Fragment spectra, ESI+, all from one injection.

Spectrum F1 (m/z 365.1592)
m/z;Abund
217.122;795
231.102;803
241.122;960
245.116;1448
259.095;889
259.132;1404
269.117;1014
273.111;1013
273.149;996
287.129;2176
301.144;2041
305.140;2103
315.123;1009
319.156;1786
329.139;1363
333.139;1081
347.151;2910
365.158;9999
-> Likely formula C19H24O7 ([M+H]+, ion C19H25O7+). Eluted at 319 s.

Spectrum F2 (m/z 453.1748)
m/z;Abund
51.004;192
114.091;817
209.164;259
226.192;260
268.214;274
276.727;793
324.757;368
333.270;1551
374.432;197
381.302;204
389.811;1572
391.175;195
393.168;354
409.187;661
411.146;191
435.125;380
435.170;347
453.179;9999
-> Fragments with one fitting formula: 114.091 C6H12NO+. Formula: undetermined. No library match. Eluted at 303 s.

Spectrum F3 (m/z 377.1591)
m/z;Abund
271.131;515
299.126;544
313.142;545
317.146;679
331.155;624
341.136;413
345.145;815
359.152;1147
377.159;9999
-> Composition C20H25O7+; not identified further. This scan alone may not settle the call. Eluted at 297 s.

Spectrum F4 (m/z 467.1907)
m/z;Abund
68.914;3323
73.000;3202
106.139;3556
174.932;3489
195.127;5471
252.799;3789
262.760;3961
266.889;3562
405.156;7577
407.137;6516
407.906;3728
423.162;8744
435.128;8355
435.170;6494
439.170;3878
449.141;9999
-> Tentative composition C23H31O10+. This scan alone may not settle the call. Eluted at 317 s.

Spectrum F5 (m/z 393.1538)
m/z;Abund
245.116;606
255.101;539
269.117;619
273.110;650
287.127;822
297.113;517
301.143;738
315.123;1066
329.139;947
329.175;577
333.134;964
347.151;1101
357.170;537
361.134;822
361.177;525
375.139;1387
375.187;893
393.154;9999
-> Composition C20H25O8+; not identified further. This scan alone may not settle the call. Eluted at 315 s.

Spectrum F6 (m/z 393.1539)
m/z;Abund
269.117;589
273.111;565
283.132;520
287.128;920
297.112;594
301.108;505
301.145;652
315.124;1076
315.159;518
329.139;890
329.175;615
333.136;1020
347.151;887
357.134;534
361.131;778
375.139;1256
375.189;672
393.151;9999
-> Composition C20H25O8+; not identified further. This scan alone may not settle the call. Eluted at 314 s.

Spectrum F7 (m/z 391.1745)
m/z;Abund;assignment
229.121;605;C15H17O2+
271.132;752;C17H19O3+
285.112;710;
285.148;1175;C18H21O3+
299.127;949;C18H19O4+
299.163;637;C19H23O3+
313.107;673;C18H17O5+
313.143;1510;C19H21O4+
317.139;659;C18H21O5+
327.158;1234;C20H23O4+
331.118;770;
331.154;1453;
345.169;1562;C20H25O5+
355.153;682;C21H23O5+
359.150;781;
373.127;712;
373.165;1694;
391.175;9999;C21H27O7+ precursor
-> Likely formula C21H26O7 ([M+H]+, ion C21H27O7+). Eluted at 341 s.

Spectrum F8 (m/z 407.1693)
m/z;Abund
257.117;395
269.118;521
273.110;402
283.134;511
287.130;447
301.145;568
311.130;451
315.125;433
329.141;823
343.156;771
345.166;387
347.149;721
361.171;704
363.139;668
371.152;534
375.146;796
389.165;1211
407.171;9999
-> Tentative composition C21H27O8+. This scan alone may not settle the call. Eluted at 326 s.

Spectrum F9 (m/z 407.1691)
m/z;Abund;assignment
269.116;622;C17H17O3+
273.109;509;
283.132;704;C18H19O3+
287.127;488;C17H19O4+
301.143;925;C18H21O4+
311.127;687;C19H19O4+
315.123;651;
315.159;501;C19H23O4+
329.138;1032;C19H21O5+
343.154;771;C20H23O5+
345.169;479;C20H25O5+
347.151;1019;
357.133;582;C20H21O6+
361.166;823;
375.143;800;C20H23O7+
389.160;1337;
389.205;597;
407.169;9999;C21H27O8+ precursor
-> Likely formula C21H26O8 ([M+H]+, ion C21H27O8+). Eluted at 336 s.

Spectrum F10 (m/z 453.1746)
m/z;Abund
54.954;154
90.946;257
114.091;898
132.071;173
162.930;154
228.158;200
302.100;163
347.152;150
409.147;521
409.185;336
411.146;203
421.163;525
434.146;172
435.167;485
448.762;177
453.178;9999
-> Precursor loses CO2 to 409.185. Fragments with one fitting formula: 114.091 C6H12NO+. Formula: undetermined. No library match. Eluted at 302 s.

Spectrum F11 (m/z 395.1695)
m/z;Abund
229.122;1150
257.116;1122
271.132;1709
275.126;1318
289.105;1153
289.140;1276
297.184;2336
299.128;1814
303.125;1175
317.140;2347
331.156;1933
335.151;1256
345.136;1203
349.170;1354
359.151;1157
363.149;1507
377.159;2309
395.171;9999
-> Composition C20H27O8+; not identified further. This scan alone may not settle the call. Eluted at 333 s.

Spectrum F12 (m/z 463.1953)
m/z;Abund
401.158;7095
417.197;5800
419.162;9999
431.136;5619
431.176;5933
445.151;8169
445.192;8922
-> Composition C24H31O9+; not identified further. This scan alone may not settle the call. Eluted at 341 s.

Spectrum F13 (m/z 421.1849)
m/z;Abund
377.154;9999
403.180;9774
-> Composition C22H29O8+; not identified further. This scan alone may not settle the call. Eluted at 330 s.

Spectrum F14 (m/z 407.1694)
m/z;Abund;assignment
241.122;442;C16H17O2+
269.117;508;C17H17O3+
283.132;654;C18H19O3+
287.127;517;C17H19O4+
301.143;769;C18H21O4+
311.127;597;C19H19O4+
315.122;460;C18H19O5+
315.158;564;C19H23O4+
329.138;1064;C19H21O5+
343.154;643;C20H23O5+
347.151;912;
361.165;787;
363.140;524;
371.146;510;
375.148;817;
389.120;442;
389.160;1222;
407.171;9999;C21H27O8+ precursor
-> Likely formula C21H26O8 ([M+H]+, ion C21H27O8+). Eluted at 324 s.

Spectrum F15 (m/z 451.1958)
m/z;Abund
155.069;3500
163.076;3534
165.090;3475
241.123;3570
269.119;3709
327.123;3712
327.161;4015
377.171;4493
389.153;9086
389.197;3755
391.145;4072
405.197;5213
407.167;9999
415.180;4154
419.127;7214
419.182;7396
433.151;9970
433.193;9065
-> Tentative composition C23H31O9+. This scan alone may not settle the call. Eluted at 328 s.

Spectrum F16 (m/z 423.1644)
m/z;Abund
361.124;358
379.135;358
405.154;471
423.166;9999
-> Composition C21H27O9+; not identified further. This scan alone may not settle the call. Eluted at 303 s.

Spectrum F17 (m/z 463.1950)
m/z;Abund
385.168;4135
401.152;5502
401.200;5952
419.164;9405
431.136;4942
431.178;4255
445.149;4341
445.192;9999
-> Composition C24H31O9+; not identified further. This scan alone may not settle the call. Eluted at 343 s.

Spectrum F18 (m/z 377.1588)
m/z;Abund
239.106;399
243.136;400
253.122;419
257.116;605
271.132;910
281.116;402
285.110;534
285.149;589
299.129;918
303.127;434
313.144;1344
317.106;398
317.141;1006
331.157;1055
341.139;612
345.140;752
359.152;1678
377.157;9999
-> Composition C20H25O7+; not identified further. This scan alone may not settle the call. Eluted at 308 s.

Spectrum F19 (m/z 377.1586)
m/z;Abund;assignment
229.122;281;C15H17O2+
243.137;298;C16H19O2+
253.122;340;C17H17O2+
257.116;376;C16H17O3+
271.094;266;
271.132;571;C17H19O3+
285.112;317;C17H17O4+
285.147;330;C18H21O3+
289.142;301;C17H21O4+
299.127;693;C18H19O4+
303.122;337;C17H19O5+
313.143;561;C19H21O4+
317.139;742;
331.154;926;C19H23O5+
341.138;393;C20H21O5+
345.136;440;
359.150;932;
377.159;9999;C20H25O7+ precursor
-> Likely formula C20H24O7 ([M+H]+, ion C20H25O7+). Eluted at 322 s.

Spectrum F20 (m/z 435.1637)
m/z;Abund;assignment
391.177;361;
417.151;404;C22H25O8+
435.164;9999;C22H27O9+ precursor
-> Composition C22H27O9+; not identified further. This scan alone may not settle the call. Eluted at 303 s.

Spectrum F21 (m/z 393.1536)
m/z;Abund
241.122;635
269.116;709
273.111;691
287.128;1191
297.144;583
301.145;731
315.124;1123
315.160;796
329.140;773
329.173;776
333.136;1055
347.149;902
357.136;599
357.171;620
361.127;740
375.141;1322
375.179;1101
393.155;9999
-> Tentative composition C20H25O8+. This scan alone may not settle the call. Eluted at 331 s.

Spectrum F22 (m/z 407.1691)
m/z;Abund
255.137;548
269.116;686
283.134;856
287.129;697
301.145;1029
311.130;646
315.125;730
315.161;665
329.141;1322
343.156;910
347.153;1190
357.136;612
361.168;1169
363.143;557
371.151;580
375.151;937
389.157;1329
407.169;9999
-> Tentative composition C21H27O8+. This scan alone may not settle the call. Eluted at 339 s.

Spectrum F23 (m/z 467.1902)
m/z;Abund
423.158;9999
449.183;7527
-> Tentative composition C23H31O10+. This scan alone may not settle the call. Eluted at 332 s.

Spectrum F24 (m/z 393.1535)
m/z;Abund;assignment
255.102;555;C16H15O3+
259.132;583;C16H19O3+
269.116;684;C17H17O3+
273.109;629;
287.127;955;C17H19O4+
301.142;759;C18H21O4+
315.122;996;C18H19O5+
315.158;749;C19H23O4+
329.139;918;C19H21O5+
329.174;655;
333.134;961;
347.150;1262;
347.186;659;
357.170;695;
361.125;847;C19H21O7+
375.141;1018;C20H23O7+
375.181;1099;
393.153;9999;C20H25O8+ precursor
-> Likely formula C20H24O8 ([M+H]+, ion C20H25O8+). Eluted at 334 s.

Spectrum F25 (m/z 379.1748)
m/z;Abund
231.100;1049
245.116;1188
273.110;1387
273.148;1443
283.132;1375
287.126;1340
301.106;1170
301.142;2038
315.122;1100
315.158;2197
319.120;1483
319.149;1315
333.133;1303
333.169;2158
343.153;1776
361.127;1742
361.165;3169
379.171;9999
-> Precursor loses 2 H2O to 343.153, CH2O2 to 333.169, C2H6O to 333.133, CH2O2 + H2O to 315.158. Formula: undetermined. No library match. Eluted at 321 s.

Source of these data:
Source given for the study: environmental samples
MS platform: Q Exactive
Sample metadata: setting: Eastern Tropical North Pacific, deep water (>500 m); material: deep seawater dissolved organic matter
Project: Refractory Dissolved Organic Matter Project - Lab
Tags: dissolved organic matter
